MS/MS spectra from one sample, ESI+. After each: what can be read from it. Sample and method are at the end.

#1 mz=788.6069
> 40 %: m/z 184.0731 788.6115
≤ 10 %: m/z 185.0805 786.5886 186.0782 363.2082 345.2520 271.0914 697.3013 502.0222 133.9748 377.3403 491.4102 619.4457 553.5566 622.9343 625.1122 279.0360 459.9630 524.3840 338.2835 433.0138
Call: Ion C44H87NO8P+, likely [M+H]+ of C44H86NO8P; structure open. A better scan would help confirm this. RT = 362 s.
Annotated peaks: 185.0805 C9H13O4+; 271.0914 C9H20O7P+; 345.2520 C19H38O3P+; 788.6115 precursor

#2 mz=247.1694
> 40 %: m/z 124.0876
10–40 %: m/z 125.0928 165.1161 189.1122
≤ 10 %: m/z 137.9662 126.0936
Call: Tentative composition C16H23O2+. RT = 341 s

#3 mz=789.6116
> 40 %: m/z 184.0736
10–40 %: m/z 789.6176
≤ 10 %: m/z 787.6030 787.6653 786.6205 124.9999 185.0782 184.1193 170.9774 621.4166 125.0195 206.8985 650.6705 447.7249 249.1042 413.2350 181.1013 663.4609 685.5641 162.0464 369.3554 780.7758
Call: Ion C43H86N2O8P+, likely [M+NH4]+ of C43H82NO8P; structure open. Likely class: Glycerophospholipids. RT = 352 s

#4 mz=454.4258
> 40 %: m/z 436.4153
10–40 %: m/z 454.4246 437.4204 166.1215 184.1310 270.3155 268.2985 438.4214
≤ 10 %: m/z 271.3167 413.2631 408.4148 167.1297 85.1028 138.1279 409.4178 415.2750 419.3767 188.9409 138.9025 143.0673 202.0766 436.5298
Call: [M+H]+ of C28H55NO3; a weak lead is 10-(octadecylamino)-10-oxodecanoic acid, CCCCCCCCCCCCCCCCCCNC(=O)CCCCCCCCC(=O)O or something close to it. RT = 353 s.
Annotated peaks: 138.1279 C9H16N+; 166.1215 C10H16NO+; 184.1310 C10H18NO2+; 268.2985 C18H38N+; 270.3155 C18H40N+; 408.4148 C27H54NO+; 436.4153 C28H54NO2+; 454.4246 precursor
Chance of each structure for C28H55NO3 [M+H]+: 10-(octadecylamino)-10-oxodecanoic acid, CCCCCCCCCCCCCCCCCCNC(=O)CCCCCCCCC(=O)O: 0.65; none of these: 0.35

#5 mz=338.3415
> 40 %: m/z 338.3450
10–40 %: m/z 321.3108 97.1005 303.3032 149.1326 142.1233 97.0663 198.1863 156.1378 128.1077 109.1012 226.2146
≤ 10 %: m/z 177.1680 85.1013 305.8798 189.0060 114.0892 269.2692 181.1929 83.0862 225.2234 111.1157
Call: Losses from the precursor: H2O + NH3 to 303.3032. Candidate ion formulas, none certain: C22H44NO+ (score 0.73, explains 78%). Top candidate: [M+H]+ of C22H43NO. Assuming C22H44NO+: fragments: 321.3108 C22H41O+, 303.3032 C22H39+, 226.2146 C14H28NO+, 198.1863 C12H24NO+, 181.1929 C13H25+, 156.1378 C9H18NO+, 149.1326 C11H17+, 142.1233 C8H16NO+, 128.1077 C7H14NO+, 114.0892 C6H12NO+, 111.1157 C8H15+, 109.1012 C8H13+, 97.1005 C7H13+, 85.1013 C6H13+, 83.0862 C6H11+. RT = 355 s

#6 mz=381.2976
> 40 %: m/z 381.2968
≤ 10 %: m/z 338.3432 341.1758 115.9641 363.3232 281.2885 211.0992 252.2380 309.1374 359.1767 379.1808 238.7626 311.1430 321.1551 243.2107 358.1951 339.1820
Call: Composition C21H42NaO4+; not identified further. This ion alone may not settle the call. RT = 333 s

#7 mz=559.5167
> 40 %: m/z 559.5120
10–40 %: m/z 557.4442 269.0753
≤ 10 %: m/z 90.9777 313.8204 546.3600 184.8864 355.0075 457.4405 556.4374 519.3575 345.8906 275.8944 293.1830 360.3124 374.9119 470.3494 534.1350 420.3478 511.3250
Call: Tentative composition C34H68N2NaO2+. This ion alone may not settle the call. RT = 358 s

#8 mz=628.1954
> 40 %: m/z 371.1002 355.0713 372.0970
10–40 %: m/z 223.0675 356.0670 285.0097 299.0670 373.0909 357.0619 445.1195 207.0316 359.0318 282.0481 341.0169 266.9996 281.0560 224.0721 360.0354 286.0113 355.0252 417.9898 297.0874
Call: Reads as siloxane background ion. RT = 344 s

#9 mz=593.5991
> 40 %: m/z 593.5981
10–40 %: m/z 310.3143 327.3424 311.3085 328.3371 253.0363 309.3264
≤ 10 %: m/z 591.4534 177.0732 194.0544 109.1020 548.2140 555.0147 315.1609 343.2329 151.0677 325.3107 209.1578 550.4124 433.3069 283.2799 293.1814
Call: Tentative composition C38H77N2O2+. RT = 366 s

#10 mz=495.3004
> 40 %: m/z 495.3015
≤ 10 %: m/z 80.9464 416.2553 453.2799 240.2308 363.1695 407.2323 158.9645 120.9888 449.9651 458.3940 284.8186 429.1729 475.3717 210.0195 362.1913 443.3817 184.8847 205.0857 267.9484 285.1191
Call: Composition C29H45NaO3P+; not identified further. This ion alone may not settle the call. RT = 355 s

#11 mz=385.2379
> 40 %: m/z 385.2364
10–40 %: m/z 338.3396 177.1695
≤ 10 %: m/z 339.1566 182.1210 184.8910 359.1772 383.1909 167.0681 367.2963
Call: Composition C22H34NaO4+; not identified further. This ion alone may not settle the call. RT = 336 s

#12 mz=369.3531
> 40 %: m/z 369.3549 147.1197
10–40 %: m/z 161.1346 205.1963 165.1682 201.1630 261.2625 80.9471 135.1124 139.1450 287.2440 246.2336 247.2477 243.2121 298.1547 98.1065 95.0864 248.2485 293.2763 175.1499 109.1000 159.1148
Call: Fragments with one fitting formula: 95.0864 C7H11+. RT = 361 s

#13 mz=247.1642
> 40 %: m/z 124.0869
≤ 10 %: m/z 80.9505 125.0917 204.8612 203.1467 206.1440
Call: Tentative composition C12H19N6+. A better scan would help confirm this. RT = 341 s.
Annotated peaks: 124.0869 C6H10N3+

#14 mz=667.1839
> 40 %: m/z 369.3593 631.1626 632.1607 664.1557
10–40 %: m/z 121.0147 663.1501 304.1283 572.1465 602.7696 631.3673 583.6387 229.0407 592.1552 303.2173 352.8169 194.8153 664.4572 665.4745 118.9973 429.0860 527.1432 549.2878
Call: Tentative composition C30H35O17+. A better scan would help confirm this. Much of the strong signal is not assigned to this ion. RT = 348 s

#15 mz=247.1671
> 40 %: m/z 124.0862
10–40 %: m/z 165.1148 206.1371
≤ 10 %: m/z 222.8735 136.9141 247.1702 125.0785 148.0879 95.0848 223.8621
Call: Tentative composition C12H19N6+. RT = 361 s.
Annotated peaks: 95.0848 C7H11+; 124.0862 C6H10N3+; 148.0879 C8H10N3+; 206.1371 C10H16N5+

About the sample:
Organism: Homo sapiens
Instrument: maXis
Data set: DrugMetabolism
Tags: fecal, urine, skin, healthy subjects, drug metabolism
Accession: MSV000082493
